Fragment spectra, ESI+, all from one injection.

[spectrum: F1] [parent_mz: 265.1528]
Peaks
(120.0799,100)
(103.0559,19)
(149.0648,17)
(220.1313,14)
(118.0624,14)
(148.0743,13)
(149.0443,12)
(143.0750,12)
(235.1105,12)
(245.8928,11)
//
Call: Losses from the precursor: CH3NO to 220.1313. tR 96 s.

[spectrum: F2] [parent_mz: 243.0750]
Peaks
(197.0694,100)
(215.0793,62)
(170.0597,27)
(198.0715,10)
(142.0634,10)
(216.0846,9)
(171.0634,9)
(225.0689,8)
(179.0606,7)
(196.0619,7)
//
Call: Losses from the precursor: CO to 215.0793, CH2O2 to 197.0694. Formula candidates: C8H11N4O5+ 0.10. tR 152 s.

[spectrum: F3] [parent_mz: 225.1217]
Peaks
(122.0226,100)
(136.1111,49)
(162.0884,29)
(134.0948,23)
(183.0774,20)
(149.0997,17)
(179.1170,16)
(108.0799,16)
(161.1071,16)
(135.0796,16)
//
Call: Unassigned. tR 164 s.

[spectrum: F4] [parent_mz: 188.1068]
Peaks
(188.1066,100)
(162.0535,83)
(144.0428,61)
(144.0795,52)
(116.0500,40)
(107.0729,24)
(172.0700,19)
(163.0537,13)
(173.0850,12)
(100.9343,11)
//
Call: Tentative composition C12H14NO+. This scan alone may not settle the call. tR 106 s.

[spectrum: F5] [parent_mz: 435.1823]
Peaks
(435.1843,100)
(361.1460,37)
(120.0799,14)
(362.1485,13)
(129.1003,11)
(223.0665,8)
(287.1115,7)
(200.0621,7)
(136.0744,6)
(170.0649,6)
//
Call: Unassigned. tR 172 s.

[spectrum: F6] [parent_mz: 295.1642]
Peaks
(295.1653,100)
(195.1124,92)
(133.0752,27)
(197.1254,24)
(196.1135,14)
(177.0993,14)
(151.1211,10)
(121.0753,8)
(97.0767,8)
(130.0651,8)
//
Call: Fragments with one fitting formula: 97.0767 C5H9N2+. tR 156 s.

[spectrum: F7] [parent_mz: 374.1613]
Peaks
(374.1612,100) C20H24NO6+ precursor
(356.1503,55) C20H22NO5+
(200.1281,34) C10H18NO3+
(159.0907,29)
(182.1173,25) C10H16NO2+
(164.1018,23)
(129.1046,21)
(156.1029,20) C8H14NO2+
(176.0712,20) C10H10NO2+
(223.1059,19)
//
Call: Tentative composition C20H24NO6+. tR 145 s.

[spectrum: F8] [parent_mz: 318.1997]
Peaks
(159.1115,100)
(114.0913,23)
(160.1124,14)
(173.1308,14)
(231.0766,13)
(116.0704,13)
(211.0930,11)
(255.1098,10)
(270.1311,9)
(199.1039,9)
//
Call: Fragments with one fitting formula: 116.0704 C5H10NO2+. tR 139 s.

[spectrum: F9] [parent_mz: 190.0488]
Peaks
(144.0424,100) C7H7NNaO+
(162.0539,98) C7H9NNaO2+
(116.0493,43) C8H6N+
(163.0608,27)
(89.0398,25) C7H5+
(188.1097,19)
(118.0623,18) C6H9NNa+
(144.0794,18)
(145.0648,15)
(121.0749,13)
//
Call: Likely formula C8H9NO3 ([M+Na]+, ion C8H9NNaO3+). tR 117 s.
Possible structures for C8H9NO3 [M+Na]+ (probability): 0.10 4-hydroxy-l-phenylglycine, NC(C(=O)O)c1ccc(O)cc1; 0.08 Methyl 3-amino-4-hydroxybenzoate, COC(=O)c1ccc(O)c(N)c1; 0.82 none of these

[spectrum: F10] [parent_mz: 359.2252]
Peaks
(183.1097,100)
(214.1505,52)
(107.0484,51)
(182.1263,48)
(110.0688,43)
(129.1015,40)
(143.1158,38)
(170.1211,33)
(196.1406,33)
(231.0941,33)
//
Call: No annotation. tR 142 s.

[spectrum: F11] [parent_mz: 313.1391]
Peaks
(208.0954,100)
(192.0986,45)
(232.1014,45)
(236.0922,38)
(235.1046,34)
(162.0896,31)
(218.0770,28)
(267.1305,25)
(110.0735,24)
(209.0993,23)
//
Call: Tentative composition C14H21N2O6+. This scan alone may not settle the call. tR 141 s.

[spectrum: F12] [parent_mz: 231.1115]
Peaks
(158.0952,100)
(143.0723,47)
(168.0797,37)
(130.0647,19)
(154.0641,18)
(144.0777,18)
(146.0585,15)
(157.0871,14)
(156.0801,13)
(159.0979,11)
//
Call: No confident match or formula. tR 167 s.

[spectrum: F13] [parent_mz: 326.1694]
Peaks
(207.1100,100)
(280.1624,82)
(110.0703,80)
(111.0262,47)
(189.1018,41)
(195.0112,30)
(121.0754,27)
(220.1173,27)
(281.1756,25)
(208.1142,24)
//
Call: Losses from the precursor: CH2O2 to 280.1624. tR 138 s.

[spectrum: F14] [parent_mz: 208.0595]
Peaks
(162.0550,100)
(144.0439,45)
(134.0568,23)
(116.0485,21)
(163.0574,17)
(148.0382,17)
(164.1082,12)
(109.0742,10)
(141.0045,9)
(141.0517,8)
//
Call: Tentative composition C8H11NNaO4+. Another ion of the same compound would help confirm this. tR 121 s.

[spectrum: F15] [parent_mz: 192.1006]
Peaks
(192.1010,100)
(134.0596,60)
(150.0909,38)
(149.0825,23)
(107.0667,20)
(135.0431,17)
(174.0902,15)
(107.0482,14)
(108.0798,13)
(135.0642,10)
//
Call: Losses from the precursor: H2O to 174.0902. tR 154 s.

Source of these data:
Species: Homo sapiens
Instrument: maXis
Study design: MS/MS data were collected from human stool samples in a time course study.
Method: maXis instrument, MS/MS
Material: stool
Project: Human Stool Study from Human Stool
Tags: Human, Time Course, Stool
Repository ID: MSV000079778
